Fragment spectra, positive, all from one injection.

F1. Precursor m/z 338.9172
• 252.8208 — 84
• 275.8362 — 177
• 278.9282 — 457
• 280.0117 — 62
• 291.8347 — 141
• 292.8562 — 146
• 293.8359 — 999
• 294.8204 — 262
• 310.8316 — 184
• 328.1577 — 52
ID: Reads as inorganic or metal-containing ion. RT 19.0 min.

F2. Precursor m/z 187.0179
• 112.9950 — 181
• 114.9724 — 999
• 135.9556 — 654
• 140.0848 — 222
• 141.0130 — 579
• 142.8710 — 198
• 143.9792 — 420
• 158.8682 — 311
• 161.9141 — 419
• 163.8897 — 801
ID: Reads as inorganic or metal-containing ion. RT 19.0 min.

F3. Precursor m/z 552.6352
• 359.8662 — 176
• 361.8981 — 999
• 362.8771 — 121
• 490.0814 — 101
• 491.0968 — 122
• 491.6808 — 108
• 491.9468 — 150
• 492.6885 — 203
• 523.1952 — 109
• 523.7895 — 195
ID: Reads as inorganic or metal-containing ion. RT 18.6 min.

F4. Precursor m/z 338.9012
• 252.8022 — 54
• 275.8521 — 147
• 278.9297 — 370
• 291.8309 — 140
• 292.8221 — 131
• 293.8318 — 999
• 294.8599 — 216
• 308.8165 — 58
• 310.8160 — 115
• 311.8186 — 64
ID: Reads as inorganic or metal-containing ion. RT 18.9 min.

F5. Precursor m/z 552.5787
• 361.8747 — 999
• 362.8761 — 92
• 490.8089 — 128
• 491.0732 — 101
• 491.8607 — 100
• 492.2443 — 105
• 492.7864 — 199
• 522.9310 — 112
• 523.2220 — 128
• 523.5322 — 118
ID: Reads as inorganic or metal-containing ion. RT 18.5 min.

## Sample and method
Species: Fungi
Instrument: amaZon X
Preparation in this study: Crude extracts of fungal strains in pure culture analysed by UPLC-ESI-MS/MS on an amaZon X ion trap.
Material: crude extract of pure fungal culture
Method: UPLC-ESI-MS/MS, amaZon X
Setting: root endosphere isolate
Dataset: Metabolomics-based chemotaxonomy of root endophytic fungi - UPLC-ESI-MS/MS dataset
Tags: Endophytes, Fungi
Repository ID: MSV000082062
